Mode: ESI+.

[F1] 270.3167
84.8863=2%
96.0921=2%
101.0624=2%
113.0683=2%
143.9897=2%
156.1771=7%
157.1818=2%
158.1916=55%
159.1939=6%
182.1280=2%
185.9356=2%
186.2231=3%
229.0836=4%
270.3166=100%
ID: Ion formula probably C18H40N+. Class: Organonitrogen compounds. Observed at 371 s.
Annotated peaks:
270.3166 C18H40N+ precursor
186.2231 C12H28N+ loss of C6H12
158.1916 C10H24N+

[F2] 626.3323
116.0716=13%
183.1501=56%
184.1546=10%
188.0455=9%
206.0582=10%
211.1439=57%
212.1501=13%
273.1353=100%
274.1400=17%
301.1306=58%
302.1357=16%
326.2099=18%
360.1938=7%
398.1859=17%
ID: Ion C31H44N7O7+, likely [M+H]+ of C31H43N7O7; structure open. Observed at 286 s.
Annotated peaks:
398.1859 C20H24N5O4+
211.1439 C11H19N2O2+
188.0455 C9H6N3O2+
183.1501 C10H19N2O+
116.0716 C5H10NO2+

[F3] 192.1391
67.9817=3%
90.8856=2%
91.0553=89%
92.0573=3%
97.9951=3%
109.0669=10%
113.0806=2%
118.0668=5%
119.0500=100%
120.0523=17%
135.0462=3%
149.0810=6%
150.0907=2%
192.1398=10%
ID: The ion is C12H18NO+. Class: Benzene and substituted derivatives. A better scan would help confirm this. Observed at 291 s.
Annotated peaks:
192.1398 C12H18NO+ precursor
119.0500 C8H7O+ loss of C4H11N
118.0668 C8H8N+ loss of C4H10O
91.0553 C7H7+

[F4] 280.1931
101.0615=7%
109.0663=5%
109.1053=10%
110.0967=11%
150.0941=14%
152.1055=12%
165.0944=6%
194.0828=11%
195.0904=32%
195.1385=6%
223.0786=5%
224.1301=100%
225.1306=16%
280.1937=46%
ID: Ion C16H26NO3+, likely [M+H]+ of C16H25NO3; structure open. Observed at 399 s.
Annotated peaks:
280.1937 C16H26NO3+ precursor
224.1301 C12H18NO3+ loss of C4H8
195.1385 C12H19O2+ loss of C4H7NO
194.0828 C10H12NO3+ loss of C6H14
152.1055 C9H14NO+
110.0967 C7H12N+
109.0663 C7H9O+
101.0615 C5H9O2+

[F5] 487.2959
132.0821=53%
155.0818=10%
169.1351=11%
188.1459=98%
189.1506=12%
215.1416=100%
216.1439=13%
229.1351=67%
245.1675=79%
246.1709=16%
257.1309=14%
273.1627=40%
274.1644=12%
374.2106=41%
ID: Ion C26H39N4O5+, likely [M+H]+ of C26H38N4O5; structure open. Observed at 256 s.
Annotated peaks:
273.1627 C16H21N2O2+
245.1675 C15H21N2O+
229.1351 C14H17N2O+
169.1351 C9H17N2O+
155.0818 C7H11N2O2+
132.0821 C9H10N+

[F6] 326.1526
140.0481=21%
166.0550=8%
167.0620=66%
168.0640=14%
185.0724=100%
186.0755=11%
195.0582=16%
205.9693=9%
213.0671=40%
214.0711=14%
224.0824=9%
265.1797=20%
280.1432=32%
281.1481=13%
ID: Ion formula probably C18H20N3O3+. Observed at 367 s.
Annotated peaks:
280.1432 C17H18N3O+ loss of CH2O2
224.0824 C13H10N3O+
213.0671 C12H9N2O2+
185.0724 C11H9N2O+
167.0620 C11H7N2+
140.0481 C10H6N+

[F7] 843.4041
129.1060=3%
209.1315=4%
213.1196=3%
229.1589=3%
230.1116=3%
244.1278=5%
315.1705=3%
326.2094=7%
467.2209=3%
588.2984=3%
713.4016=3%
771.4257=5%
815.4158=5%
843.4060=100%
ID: Ion C41H56N8NaO10+, likely [M+Na]+ of C41H56N8O10; structure open. This ion alone may not settle the call. Observed at 272 s.
Annotated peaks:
843.4060 C41H56N8NaO10+ precursor
815.4158 C40H56N8NaO9+ loss of CO

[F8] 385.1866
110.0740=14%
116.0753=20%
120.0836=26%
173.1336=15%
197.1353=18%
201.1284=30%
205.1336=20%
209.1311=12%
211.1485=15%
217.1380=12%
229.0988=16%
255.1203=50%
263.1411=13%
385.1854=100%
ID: Formula: undetermined. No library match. Observed at 252 s.

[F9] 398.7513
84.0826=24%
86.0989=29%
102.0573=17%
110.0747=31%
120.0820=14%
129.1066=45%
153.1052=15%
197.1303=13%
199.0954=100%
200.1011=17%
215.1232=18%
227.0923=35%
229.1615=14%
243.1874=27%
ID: Small ions: 84.0826 C5H10N+. Commonly read as 84.0826 (lysine or pipecolate immonium), though other structures fit. Formula: undetermined. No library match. Observed at 230 s.

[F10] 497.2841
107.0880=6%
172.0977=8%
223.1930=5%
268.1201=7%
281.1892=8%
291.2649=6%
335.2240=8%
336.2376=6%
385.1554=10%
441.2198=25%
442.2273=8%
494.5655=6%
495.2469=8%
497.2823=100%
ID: Ion formula probably C28H43NaO4P+. This ion alone may not settle the call. Observed at 521 s.

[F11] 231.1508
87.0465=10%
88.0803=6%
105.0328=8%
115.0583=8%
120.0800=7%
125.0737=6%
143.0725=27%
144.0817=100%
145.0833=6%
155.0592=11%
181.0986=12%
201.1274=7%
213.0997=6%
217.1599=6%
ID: Ion C14H19N2O+, likely [M+H]+ of C14H18N2O; structure open. Class: Indoles and derivatives. Observed at 275 s.
Annotated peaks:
144.0817 C10H10N+ loss of C4H9NO
120.0800 C8H10N+
105.0328 C7H5O+

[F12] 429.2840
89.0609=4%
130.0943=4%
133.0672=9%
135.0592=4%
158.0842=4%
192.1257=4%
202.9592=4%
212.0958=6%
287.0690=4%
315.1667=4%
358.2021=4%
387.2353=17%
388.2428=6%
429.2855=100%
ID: Losses from the precursor: C3H6 to 387.2353. Small ions: 89.0609 C4H9O2+. Commonly read as 89.0609 (polyethylene glycol unit), though other structures fit. Formula: undetermined. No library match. Observed at 335 s.

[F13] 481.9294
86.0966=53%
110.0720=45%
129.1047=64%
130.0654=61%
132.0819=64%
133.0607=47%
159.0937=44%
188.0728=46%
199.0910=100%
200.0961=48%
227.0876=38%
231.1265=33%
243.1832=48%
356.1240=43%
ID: Small ions: 86.0966 C5H12N+. Commonly read as 86.0966 (leucine or isoleucine immonium), though other structures fit. Formula: undetermined. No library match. Observed at 299 s.

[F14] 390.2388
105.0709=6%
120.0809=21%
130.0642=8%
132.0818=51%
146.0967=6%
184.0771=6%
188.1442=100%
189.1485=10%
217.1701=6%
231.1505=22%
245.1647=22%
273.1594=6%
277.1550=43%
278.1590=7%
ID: Ion formula probably C21H32N3O4+. Observed at 258 s.
Annotated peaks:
277.1550 C15H21N2O3+
273.1594 C16H21N2O2+
245.1647 C15H21N2O+
231.1505 C14H19N2O+
217.1701 C14H21N2+
188.1442 C13H18N+
184.0771 C12H10NO+
146.0967 C10H12N+
132.0818 C9H10N+
130.0642 C9H8N+
120.0809 C8H10N+
105.0709 C8H9+

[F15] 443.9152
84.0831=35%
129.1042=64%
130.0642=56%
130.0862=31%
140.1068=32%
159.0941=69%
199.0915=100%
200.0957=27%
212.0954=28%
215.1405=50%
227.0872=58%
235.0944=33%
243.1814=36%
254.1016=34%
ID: Small ions: 129.1042 C6H13N2O+. Formula: undetermined. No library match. Observed at 312 s.

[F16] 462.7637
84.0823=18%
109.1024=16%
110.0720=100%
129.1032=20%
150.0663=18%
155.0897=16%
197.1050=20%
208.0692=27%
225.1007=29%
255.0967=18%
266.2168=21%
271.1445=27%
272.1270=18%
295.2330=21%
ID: Small ions: 109.1024 C8H13+, 84.0823 C5H10N+. Commonly read as 84.0823 (lysine or pipecolate immonium), though other structures fit. Formula: undetermined. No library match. Observed at 295 s.

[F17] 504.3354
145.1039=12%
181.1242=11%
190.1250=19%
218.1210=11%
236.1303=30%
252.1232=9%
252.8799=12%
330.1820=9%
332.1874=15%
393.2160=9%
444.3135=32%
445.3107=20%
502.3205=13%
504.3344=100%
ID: Ion formula probably C27H47NNaO6+. A better scan would help confirm this. Observed at 511 s.
Annotated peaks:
504.3344 C27H47NNaO6+ precursor
332.1874 C17H27NNaO4+
236.1303 C13H18NO3+
190.1250 C12H16NO+
181.1242 C11H17O2+

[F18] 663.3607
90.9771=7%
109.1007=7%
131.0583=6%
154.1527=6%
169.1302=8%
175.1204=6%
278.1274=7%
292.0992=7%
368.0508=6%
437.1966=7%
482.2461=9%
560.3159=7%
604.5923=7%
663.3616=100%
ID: Ion formula probably C30H56NaO14+. This ion alone may not settle the call. Observed at 369 s.

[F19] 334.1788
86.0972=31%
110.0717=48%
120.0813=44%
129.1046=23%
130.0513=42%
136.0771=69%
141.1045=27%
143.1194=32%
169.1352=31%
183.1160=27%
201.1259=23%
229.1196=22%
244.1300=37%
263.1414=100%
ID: Ion C17H24N3O4+, likely [M+H]+ of C17H23N3O4; structure open. A better scan would help confirm this. Observed at 177 s.
Chance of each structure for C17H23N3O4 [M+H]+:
Ala-Pro-Phe, CC(N)C(=O)N1CCCC1C(=O)NC(Cc1ccccc1)C(=O)O: 0.32
none of these: 0.68
Annotated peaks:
244.1300 C10H18N3O4+ loss of C7H6
229.1196 C10H17N2O4+
183.1160 C14H15+
169.1352 C9H17N2O+
143.1194 C7H15N2O+
136.0771 C8H10NO+
130.0513 C5H8NO3+
120.0813 C8H10N+
110.0717 C5H8N3+
86.0972 C5H12N+

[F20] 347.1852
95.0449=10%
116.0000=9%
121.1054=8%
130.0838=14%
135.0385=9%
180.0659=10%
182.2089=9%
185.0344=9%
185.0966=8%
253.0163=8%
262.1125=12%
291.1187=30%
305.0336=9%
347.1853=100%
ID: Ion formula probably C18H28NaO5+. This ion alone may not settle the call. Observed at 386 s.

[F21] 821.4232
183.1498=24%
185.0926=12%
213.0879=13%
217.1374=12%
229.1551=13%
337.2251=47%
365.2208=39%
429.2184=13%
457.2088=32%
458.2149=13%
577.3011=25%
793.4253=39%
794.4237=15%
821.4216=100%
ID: Ion C41H57N8O10+, likely [M+H]+ of C41H56N8O10; structure open. Observed at 273 s.
Annotated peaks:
821.4216 C41H57N8O10+ precursor
793.4253 C40H57N8O9+ loss of CO
229.1551 C11H21N2O3+
185.0926 C8H13N2O3+
183.1498 C10H19N2O+

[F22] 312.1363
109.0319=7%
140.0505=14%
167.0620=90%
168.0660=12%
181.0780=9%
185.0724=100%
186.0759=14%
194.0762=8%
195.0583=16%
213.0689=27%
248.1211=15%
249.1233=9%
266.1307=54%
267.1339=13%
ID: [M+H]+ of C17H17N3O3; best candidate, uncertain: CC(C)C(NC(=O)c1cc2c(cn1)[nH]c1ccccc12)C(=O)O. Observed at 344 s.
Chance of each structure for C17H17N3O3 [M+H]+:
CC(C)C(NC(=O)c1cc2c(cn1)[nH]c1ccccc12)C(=O)O: 0.55
CC(C)C(NC(=O)c1nccc2c1[nH]c1ccccc12)C(=O)O (in silico): 0.05
none of these: 0.40
Annotated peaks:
266.1307 C16H16N3O+ loss of CH2O2
248.1211 C16H14N3+ loss of CH2O2 + H2O
185.0724 C11H9N2O+
181.0780 C12H9N2+
167.0620 C11H7N2+
140.0505 C10H6N+

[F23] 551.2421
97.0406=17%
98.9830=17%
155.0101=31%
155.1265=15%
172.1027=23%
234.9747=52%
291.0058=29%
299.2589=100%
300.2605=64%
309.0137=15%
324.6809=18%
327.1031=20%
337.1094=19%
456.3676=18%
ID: Small ions: 97.0406 C4H5N2O+. Formula: undetermined. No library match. Observed at 375 s.

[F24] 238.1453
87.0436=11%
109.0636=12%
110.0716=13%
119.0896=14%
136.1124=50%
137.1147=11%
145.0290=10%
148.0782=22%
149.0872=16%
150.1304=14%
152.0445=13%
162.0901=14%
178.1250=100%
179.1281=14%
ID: Ion formula probably C13H20NO3+. Some main peaks are unassigned, so the spectrum may be mixed. Observed at 310 s.

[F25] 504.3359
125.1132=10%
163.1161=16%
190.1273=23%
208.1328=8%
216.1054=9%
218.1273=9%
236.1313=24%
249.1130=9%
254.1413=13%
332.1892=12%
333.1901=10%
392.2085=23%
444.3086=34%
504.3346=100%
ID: Ion formula probably C27H47NNaO6+. A better scan would help confirm this. Observed at 512 s.
Annotated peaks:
504.3346 C27H47NNaO6+ precursor
444.3086 C25H43NNaO4+ loss of C2H4O2
392.2085 C19H31NNaO6+
254.1413 C13H20NO4+
249.1130 C14H17O4+

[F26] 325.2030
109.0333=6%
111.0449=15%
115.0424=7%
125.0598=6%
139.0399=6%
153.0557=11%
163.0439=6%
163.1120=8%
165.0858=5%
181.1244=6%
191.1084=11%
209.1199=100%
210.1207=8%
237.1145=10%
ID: Ion formula probably C18H29O5+. A better scan would help confirm this. Some main peaks are unassigned, so the spectrum may be mixed. Observed at 385 s.

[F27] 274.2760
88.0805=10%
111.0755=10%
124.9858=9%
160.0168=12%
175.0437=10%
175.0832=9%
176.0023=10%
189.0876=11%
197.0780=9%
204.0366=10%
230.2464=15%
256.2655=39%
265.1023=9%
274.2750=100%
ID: Ion formula probably C16H36NO2+. Observed at 316 s.

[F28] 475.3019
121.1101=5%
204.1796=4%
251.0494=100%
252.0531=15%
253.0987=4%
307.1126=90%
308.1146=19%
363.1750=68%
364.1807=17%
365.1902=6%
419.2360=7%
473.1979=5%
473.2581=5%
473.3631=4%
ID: Ion formula probably C28H44O4P+. A better scan would help confirm this. Observed at 521 s.
Chance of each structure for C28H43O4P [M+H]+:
bis(2,4-ditert-butylphenyl) hydrogen phosphate, CC(C)(C)c1ccc(OP(=O)(O)Oc2ccc(C(C)(C)C)cc2C(C)(C)C)c(C(C)(C)C)c1: 0.42
none of these: 0.58
Annotated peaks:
419.2360 C24H36O4P+ loss of C4H8
365.1902 C20H30O4P+
363.1750 C20H28O4P+
307.1126 C16H20O4P+

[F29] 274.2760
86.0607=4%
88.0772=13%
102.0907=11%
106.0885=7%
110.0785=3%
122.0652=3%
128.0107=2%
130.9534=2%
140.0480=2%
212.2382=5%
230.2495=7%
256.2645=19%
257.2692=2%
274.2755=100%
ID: Ion formula probably C16H36NO2+. Observed at 318 s.
Chance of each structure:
Lauryldiethanolamine, CCCCCCCCCCCCN(CCO)CCO as [M+H]+: 0.26
Palmitic acid, CCCCCCCCCCCCCCCC(=O)O as [M+NH4]+: 0.16
none of these: 0.58
Annotated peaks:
274.2755 C16H36NO2+ precursor
256.2645 C16H34NO+ loss of H2O
230.2495 C14H32NO+ loss of C2H4O
212.2382 C14H30N+ loss of C2H6O2
102.0907 C5H12NO+
88.0772 C4H10NO+
86.0607 C4H8NO+

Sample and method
Source given for the study: environmental samples
Mass spectrometer: maXis
Study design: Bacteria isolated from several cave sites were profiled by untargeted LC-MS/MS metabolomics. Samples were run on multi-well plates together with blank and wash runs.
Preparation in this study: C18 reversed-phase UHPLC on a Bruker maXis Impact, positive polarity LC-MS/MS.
Material: bacterial isolate
Setting: cave
Title: Cave Bacteria Metabolic Profiling
MassIVE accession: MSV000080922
